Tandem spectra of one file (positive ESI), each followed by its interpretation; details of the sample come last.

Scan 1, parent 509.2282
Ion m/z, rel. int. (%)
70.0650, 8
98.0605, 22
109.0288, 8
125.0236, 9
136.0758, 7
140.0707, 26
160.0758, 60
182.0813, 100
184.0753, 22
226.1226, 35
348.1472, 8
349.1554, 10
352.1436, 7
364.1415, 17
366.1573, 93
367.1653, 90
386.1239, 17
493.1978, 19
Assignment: Formula candidates: C28H33N2O7+ 0.80. Top candidate: [M+H]+ of C28H32N2O7. Assuming C28H33N2O7+: main product ions: 493.1978 C27H29N2O7+, 386.1239 C20H20NO7+, 367.1653 C21H23N2O4+, 349.1554 C21H21N2O3+, 226.1226 C15H16NO+, 184.0753 C12H10NO+, 182.0813 C9H12NO3+, 160.0758 C10H10NO+, 140.0707 C7H10NO2+, 136.0758 C8H10NO+, 125.0236 C6H5O3+, 109.0288 C6H5O2+, 98.0605 C5H8NO+, 70.0650 C4H8N+. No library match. Retention time: 10.9 min.

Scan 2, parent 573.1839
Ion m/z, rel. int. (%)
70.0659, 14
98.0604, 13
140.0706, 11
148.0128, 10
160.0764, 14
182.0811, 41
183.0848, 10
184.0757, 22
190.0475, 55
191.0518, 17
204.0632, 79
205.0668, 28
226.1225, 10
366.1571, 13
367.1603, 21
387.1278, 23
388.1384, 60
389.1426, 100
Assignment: Fragments with one fitting formula: 140.0706 C7H10NO2+, 98.0604 C5H8NO+. No formula scored well. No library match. Retention time: 10.9 min.

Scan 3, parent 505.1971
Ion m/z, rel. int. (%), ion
79.0549, 14, C6H7+
83.0498, 19, C5H7O+
98.0605, 15, C5H8NO+
111.0444, 100, C6H7O2+
122.0603, 13, C7H8NO+
140.0705, 16, C7H10NO2+
146.0601, 23, C9H8NO+
160.0758, 29, C10H10NO+
182.0814, 69, C9H12NO3+
212.1070, 15, C14H14NO+
352.1417, 79, C20H20N2O4+•
364.1418, 16, C21H20N2O4+•
365.1496, 68, C21H21N2O4+ (loss of C7H8O3)
366.1574, 31, C21H22N2O4+•
367.1650, 32, C21H23N2O4+ (loss of C7H6O3)
443.1879, 23, 
471.1822, 25, 
489.1931, 90, 
Assignment: C28H29N2O7+; most likely C28H28N2O7 as [M+H]+. No structure assigned. This scan alone may not settle the call. Retention time: 10.9 min.

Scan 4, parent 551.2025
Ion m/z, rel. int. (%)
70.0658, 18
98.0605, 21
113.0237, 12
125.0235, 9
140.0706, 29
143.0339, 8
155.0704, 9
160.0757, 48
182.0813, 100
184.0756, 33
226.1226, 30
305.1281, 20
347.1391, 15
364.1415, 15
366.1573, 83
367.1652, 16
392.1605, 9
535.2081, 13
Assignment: Formula candidates: C29H31N2O9+ 0.51. Top candidate: [M+H]+ of C29H30N2O9. Assuming C29H31N2O9+: assigned ions: 367.1652 C21H23N2O4+, 347.1391 C21H19N2O3+, 305.1281 C19H17N2O2+, 226.1226 C15H16NO+, 184.0756 C12H10NO+, 182.0813 C9H12NO3+, 160.0757 C10H10NO+, 155.0704 C8H11O3+, 143.0339 C6H7O4+, 140.0706 C7H10NO2+, 125.0235 C6H5O3+, 113.0237 C5H5O3+, 98.0605 C5H8NO+, 70.0658 C4H8N+. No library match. Retention time: 10.9 min.

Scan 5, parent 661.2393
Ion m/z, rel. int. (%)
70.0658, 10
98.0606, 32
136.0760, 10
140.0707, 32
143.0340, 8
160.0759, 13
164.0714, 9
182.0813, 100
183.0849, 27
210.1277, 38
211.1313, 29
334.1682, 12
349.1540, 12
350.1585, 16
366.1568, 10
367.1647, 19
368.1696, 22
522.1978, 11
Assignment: Fragments with one fitting formula: 143.0340 C6H7O4+, 140.0707 C7H10NO2+, 136.0760 C8H10NO+, 98.0606 C5H8NO+, 70.0658 C4H8N+. No formula scored well. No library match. Retention time: 11.0 min.

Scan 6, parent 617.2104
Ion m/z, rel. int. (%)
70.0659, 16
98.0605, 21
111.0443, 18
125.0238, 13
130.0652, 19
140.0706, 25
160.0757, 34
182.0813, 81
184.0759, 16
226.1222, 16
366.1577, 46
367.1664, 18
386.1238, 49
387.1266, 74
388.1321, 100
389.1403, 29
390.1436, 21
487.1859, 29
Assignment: Fragments with one fitting formula: 160.0757 C10H10NO+, 140.0706 C7H10NO2+, 130.0652 C9H8N+, 125.0238 C6H5O3+, 111.0443 C6H7O2+, 98.0605 C5H8NO+. Often a marker: 130.0652 (indole methylene); isomers are possible. No formula scored well. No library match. Retention time: 11.0 min.

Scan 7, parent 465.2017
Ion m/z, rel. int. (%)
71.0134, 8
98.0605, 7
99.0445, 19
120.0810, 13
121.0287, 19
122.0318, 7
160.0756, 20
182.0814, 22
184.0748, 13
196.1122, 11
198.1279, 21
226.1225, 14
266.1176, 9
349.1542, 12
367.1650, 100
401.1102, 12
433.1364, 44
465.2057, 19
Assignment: Fragments with one fitting formula: 160.0756 C10H10NO+, 120.0810 C8H10N+, 99.0445 C5H7O2+, 98.0605 C5H8NO+. No formula scored well. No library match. Retention time: 11.0 min.

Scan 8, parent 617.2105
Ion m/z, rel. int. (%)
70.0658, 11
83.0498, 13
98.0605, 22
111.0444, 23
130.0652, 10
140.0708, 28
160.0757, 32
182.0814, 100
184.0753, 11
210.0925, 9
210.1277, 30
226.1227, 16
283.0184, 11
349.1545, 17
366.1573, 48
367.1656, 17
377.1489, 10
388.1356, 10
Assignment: Fragments with one fitting formula: 160.0757 C10H10NO+, 140.0708 C7H10NO2+, 130.0652 C9H8N+, 111.0444 C6H7O2+, 98.0605 C5H8NO+. No formula scored well. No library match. Retention time: 11.0 min.

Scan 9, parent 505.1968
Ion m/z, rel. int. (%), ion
70.0658, 9, C4H8N+
98.0605, 23, C5H8NO+
113.0601, 9, C6H9O2+
136.0758, 8, C8H10NO+
140.0707, 27, C7H10NO2+
143.0341, 9, C6H7O4+
146.0602, 14, C9H8NO+
160.0759, 15, C10H10NO+
170.0602, 11, C11H8NO+
182.0813, 100, C9H12NO3+
184.0745, 8, 
212.1071, 9, C14H14NO+
291.1129, 22, C18H15N2O2+
333.1234, 20, C20H17N2O3+ (loss of C8H12O4)
352.1418, 30, C20H20N2O4+•
366.1575, 18, C21H22N2O4+•
367.1646, 11, 
489.1957, 26, 
Assignment: C28H29N2O7+; most likely C28H28N2O7 as [M+H]+. No structure assigned. This scan alone may not settle the call. Retention time: 11.1 min.

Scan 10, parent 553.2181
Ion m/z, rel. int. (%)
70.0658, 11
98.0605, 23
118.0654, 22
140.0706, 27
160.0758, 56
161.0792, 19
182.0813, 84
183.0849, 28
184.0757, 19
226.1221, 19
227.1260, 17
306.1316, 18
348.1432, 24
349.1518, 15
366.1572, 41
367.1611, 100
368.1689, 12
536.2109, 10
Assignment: Fragments with one fitting formula: 160.0758 C10H10NO+, 140.0706 C7H10NO2+, 118.0654 C8H8N+, 98.0605 C5H8NO+. No formula scored well. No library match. Retention time: 11.1 min.

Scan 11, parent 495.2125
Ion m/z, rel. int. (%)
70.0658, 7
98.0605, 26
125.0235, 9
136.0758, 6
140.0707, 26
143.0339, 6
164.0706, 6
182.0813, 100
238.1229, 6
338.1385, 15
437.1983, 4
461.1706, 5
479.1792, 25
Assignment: Formula candidates: C27H31N2O7+ 0.65. Top candidate: [M+H]+ of C27H30N2O7. Assuming C27H31N2O7+: fragment formulas: 461.1706 C26H25N2O6+, 338.1385 C20H20NO4+, 238.1229 C16H16NO+, 182.0813 C9H12NO3+, 164.0706 C9H10NO2+, 143.0339 C6H7O4+, 140.0707 C7H10NO2+, 136.0758 C8H10NO+, 125.0235 C6H5O3+, 98.0605 C5H8NO+, 70.0658 C4H8N+. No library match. Retention time: 11.1 min.

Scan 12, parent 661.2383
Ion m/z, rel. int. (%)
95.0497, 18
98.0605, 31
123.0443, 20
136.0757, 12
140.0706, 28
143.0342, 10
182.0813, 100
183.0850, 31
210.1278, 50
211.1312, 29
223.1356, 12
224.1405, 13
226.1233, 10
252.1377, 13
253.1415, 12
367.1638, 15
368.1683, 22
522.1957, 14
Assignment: Fragments with one fitting formula: 143.0342 C6H7O4+, 140.0706 C7H10NO2+, 136.0757 C8H10NO+, 123.0443 C7H7O2+, 98.0605 C5H8NO+, 95.0497 C6H7O+. No formula scored well. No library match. Retention time: 11.1 min.

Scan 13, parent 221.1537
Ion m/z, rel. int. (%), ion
82.0658, 7, 
94.0660, 4, 
105.0703, 11, C8H9+ (loss of C6H12O2)
106.0736, 7, 
107.0495, 100, C7H7O+ (loss of C7H14O)
110.0604, 8, 
119.0857, 4, C9H11+ (loss of C5H10O2)
120.0811, 7, 
120.0894, 6, 
138.0550, 12, 
148.0755, 4, 
148.1116, 9, 
149.0598, 21, C9H9O2+ (loss of C5H12)
162.1359, 15, 
163.1117, 7, C11H15O+ (loss of C3H6O)
166.0862, 41, 
194.1175, 8, 
Assignment: C14H21O2+; most likely C14H20O2 as [M+H]+. No structure assigned. Retention time: 11.1 min.

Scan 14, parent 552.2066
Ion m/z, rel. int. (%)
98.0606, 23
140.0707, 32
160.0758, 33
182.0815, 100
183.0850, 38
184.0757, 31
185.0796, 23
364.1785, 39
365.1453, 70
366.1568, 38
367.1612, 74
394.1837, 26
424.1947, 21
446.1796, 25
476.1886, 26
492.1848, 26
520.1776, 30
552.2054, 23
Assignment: Fragments with one fitting formula: 140.0707 C7H10NO2+, 98.0606 C5H8NO+. No formula scored well. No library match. Retention time: 11.1 min.

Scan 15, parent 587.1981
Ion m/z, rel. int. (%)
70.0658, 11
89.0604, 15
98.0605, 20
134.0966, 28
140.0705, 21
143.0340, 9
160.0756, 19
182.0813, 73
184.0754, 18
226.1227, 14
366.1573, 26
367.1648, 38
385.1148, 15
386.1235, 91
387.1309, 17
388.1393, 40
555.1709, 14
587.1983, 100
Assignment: Fragments with one fitting formula: 160.0756 C10H10NO+, 143.0340 C6H7O4+, 140.0705 C7H10NO2+, 134.0966 C9H12N+, 98.0605 C5H8NO+. No formula scored well. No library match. Retention time: 11.2 min.

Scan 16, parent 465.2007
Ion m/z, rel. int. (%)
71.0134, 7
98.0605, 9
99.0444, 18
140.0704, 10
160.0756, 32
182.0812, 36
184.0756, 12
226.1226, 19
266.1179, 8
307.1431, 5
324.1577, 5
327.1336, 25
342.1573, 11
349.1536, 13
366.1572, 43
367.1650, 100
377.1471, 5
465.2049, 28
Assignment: Fragments with one fitting formula: 160.0756 C10H10NO+, 99.0444 C5H7O2+, 98.0605 C5H8NO+. No formula scored well. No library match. Retention time: 11.2 min.

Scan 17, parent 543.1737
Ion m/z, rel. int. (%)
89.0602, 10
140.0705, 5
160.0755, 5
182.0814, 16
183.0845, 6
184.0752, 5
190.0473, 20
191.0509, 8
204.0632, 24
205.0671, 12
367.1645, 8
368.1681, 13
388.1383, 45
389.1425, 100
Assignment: Fragments with one fitting formula: 140.0705 C7H10NO2+, 89.0602 C4H9O2+. No formula scored well. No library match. Retention time: 11.2 min.

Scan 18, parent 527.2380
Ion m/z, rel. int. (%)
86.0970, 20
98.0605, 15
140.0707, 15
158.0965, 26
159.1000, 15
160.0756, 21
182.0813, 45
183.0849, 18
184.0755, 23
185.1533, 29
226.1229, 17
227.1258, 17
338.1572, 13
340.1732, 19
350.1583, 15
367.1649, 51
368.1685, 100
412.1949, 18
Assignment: Fragments with one fitting formula: 160.0756 C10H10NO+, 158.0965 C11H12N+, 140.0707 C7H10NO2+, 98.0605 C5H8NO+, 86.0970 C5H12N+. No formula scored well. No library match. Retention time: 11.3 min.

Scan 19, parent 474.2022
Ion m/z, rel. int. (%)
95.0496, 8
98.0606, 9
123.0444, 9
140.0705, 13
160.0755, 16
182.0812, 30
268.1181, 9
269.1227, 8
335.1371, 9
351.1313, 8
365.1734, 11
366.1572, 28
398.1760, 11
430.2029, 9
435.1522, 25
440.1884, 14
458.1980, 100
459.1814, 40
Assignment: Fragments with one fitting formula: 140.0705 C7H10NO2+, 123.0444 C7H7O2+, 98.0606 C5H8NO+, 95.0496 C6H7O+. No formula scored well. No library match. Retention time: 11.3 min.

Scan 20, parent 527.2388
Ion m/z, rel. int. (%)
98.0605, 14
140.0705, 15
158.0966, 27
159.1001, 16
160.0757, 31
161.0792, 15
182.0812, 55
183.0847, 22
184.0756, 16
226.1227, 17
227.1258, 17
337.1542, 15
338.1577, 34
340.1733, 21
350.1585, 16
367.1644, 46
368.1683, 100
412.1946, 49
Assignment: Fragments with one fitting formula: 160.0757 C10H10NO+, 158.0966 C11H12N+, 140.0705 C7H10NO2+, 98.0605 C5H8NO+. No formula scored well. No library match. Retention time: 11.3 min.

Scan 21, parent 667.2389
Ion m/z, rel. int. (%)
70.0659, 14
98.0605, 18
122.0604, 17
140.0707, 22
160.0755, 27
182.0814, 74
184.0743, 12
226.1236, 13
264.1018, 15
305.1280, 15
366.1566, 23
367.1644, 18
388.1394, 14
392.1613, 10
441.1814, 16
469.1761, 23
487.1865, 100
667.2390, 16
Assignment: Fragments with one fitting formula: 140.0707 C7H10NO2+, 122.0604 C7H8NO+, 98.0605 C5H8NO+. No formula scored well. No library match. Retention time: 11.3 min.

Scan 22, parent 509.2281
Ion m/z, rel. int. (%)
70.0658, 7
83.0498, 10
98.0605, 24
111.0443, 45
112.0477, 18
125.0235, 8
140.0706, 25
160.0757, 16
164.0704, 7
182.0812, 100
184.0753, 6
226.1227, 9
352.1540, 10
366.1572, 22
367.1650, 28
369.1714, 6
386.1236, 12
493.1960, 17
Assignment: Fragments with one fitting formula: 160.0757 C10H10NO+, 140.0706 C7H10NO2+, 125.0235 C6H5O3+, 111.0443 C6H7O2+, 98.0605 C5H8NO+, 83.0498 C5H7O+. No formula scored well. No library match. Retention time: 11.3 min.

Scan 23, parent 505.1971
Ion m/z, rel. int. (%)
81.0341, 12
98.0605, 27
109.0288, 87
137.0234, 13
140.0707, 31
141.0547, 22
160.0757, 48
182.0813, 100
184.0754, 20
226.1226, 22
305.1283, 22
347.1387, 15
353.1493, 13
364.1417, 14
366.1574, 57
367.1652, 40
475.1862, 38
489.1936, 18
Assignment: Formula candidates: C28H29N2O7+ 0.72. Top candidate: [M+H]+ of C28H28N2O7. Assuming C28H29N2O7+: main product ions: 475.1862 C27H27N2O6+, 367.1652 C21H23N2O4+, 305.1283 C19H17N2O2+, 226.1226 C15H16NO+, 184.0754 C12H10NO+, 182.0813 C9H12NO3+, 160.0757 C10H10NO+, 141.0547 C7H9O3+, 140.0707 C7H10NO2+, 137.0234 C7H5O3+, 109.0288 C6H5O2+, 98.0605 C5H8NO+, 81.0341 C5H5O+. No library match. Retention time: 11.4 min.

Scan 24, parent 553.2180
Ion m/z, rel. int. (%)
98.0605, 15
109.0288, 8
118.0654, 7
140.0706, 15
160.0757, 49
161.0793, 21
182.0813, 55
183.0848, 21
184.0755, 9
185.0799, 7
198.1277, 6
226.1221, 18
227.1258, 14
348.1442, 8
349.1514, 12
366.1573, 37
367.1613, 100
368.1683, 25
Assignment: Fragments with one fitting formula: 160.0757 C10H10NO+, 140.0706 C7H10NO2+, 118.0654 C8H8N+, 109.0288 C6H5O2+, 98.0605 C5H8NO+. No formula scored well. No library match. Retention time: 11.4 min.

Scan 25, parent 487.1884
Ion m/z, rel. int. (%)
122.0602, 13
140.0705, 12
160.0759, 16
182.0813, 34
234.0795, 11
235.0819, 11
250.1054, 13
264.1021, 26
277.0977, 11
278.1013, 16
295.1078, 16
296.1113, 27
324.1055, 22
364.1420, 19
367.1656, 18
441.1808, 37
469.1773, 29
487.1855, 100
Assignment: Fragments with one fitting formula: 140.0705 C7H10NO2+, 122.0602 C7H8NO+. No formula scored well. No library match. Retention time: 11.4 min.

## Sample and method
Source given for the study: Streptomyces
Instrument: Q Exactive
Extract: methanol
Genotype: wild type
Data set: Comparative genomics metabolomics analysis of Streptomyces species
